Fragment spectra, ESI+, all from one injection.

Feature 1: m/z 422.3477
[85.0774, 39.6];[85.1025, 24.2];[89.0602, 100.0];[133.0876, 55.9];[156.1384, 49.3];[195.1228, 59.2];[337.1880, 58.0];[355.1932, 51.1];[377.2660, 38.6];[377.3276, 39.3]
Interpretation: Ion formula probably C22H48NO6+. This scan alone may not settle the call. RT 349 s.

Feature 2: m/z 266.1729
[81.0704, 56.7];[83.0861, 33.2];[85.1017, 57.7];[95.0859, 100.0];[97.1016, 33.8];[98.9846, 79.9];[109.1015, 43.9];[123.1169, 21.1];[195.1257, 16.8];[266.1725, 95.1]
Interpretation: Fragments with one fitting formula: 123.1169 C9H15+, 109.1015 C8H13+, 97.1016 C7H13+, 95.0859 C7H11+, 85.1017 C6H13+, 83.0861 C6H11+, 81.0704 C6H9+. RT 364 s.

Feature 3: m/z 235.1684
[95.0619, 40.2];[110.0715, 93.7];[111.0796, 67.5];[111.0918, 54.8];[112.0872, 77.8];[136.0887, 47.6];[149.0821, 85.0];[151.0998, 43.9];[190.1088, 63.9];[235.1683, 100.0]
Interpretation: Fragments with one fitting formula: 149.0821 C7H9N4+, 112.0872 C5H10N3+, 110.0715 C5H8N3+. RT 377 s.

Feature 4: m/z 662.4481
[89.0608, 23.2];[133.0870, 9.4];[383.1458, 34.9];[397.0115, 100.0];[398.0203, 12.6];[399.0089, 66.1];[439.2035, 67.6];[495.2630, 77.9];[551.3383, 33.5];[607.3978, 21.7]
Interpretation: Ion formula probably C34H64NO11+. The call may need more than this one scan. RT 430 s.

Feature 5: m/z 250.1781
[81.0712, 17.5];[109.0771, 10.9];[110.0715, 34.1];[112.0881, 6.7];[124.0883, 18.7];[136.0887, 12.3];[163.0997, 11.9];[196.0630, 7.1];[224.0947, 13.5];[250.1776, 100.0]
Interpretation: No confident match or formula. RT 447 s.

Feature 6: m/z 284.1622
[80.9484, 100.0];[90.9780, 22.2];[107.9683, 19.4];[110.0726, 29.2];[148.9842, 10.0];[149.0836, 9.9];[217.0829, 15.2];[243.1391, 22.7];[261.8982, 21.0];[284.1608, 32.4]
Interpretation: Ion formula probably C16H23NNaO2+. Another ion of the same compound would help confirm this. RT 458 s.

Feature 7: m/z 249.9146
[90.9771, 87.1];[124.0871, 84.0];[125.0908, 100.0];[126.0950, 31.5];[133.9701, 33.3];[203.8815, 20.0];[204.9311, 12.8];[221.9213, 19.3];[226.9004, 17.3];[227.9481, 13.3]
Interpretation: Precursor loses CO to 221.9213. RT 468 s.

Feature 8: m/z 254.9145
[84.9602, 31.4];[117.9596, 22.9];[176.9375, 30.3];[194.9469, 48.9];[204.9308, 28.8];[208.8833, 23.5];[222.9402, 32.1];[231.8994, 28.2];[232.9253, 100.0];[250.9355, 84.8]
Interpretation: Reads as inorganic or metal-containing ion. RT 472 s.

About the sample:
Listed for the study as a whole: Homo sapiens, environmental samples
MS platform: Orbitrap (Q-Exactive)
Study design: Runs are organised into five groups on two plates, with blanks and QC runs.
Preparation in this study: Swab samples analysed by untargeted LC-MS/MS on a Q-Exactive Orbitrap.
Material: swab
